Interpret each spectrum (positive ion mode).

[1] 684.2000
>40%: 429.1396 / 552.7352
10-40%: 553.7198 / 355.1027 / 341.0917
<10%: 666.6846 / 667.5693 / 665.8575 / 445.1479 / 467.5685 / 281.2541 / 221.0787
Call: Likely siloxane background ion. This scan alone may not settle the call. Confidence 0.93. Elutes at 83.2 min.

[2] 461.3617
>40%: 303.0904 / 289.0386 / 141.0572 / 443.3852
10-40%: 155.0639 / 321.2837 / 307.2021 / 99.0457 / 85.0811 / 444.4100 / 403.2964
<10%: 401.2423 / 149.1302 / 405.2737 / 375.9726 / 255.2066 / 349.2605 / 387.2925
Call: Composition C29H49O4+; not identified further. This scan alone may not settle the call. Much of the strong signal is not assigned to this ion. Elutes at 83.3 min.

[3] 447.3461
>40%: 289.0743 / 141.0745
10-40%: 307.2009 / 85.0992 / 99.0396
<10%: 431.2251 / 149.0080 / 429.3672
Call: Ion formula probably C28H47O4+. Much of the strong signal is not assigned to this ion. Elutes at 83.5 min.

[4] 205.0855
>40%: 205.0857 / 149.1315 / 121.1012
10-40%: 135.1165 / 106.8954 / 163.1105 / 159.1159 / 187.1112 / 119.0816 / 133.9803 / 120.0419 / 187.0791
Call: Ion formula probably C12H13O3+. This spectrum alone may not be enough to confirm it. Elutes at 83.6 min.

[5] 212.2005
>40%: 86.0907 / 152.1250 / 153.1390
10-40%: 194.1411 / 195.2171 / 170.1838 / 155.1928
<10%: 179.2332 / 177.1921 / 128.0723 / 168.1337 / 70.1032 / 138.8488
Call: Ion formula probably C13H26NO+. This scan alone may not settle the call. Much of the strong signal is not assigned to this ion. Elutes at 83.6 min.

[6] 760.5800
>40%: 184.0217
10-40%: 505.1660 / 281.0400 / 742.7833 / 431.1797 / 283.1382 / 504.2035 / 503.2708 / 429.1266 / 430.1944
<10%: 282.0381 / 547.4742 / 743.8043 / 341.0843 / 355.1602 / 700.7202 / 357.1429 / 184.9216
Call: Ion formula probably C42H83NO8P+. This scan alone may not settle the call. Elutes at 83.7 min.

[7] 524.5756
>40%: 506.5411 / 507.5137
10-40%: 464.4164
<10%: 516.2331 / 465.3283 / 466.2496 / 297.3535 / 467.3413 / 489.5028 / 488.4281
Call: Ion formula probably C35H74NO+. Confidence 0.68. Elutes at 83.7 min.

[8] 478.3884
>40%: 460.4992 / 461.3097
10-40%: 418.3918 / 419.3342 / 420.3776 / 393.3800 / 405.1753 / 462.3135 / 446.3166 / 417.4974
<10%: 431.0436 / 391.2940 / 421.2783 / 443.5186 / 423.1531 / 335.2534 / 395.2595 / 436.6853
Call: Ion formula probably C29H52NO4+. This scan alone may not settle the call. Elutes at 83.8 min.

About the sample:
Source: Homo sapiens
Acquired on: LTQ Orbitrap Velos
Preparation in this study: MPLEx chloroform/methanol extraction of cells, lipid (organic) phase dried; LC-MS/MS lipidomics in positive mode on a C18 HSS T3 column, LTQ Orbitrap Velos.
Run details: time: 0 h; treatment: icMERS-CoV infection; material: primary lung fibroblasts; method: lipidomics LC-MS/MS, HSST3 column, positive mode
Title: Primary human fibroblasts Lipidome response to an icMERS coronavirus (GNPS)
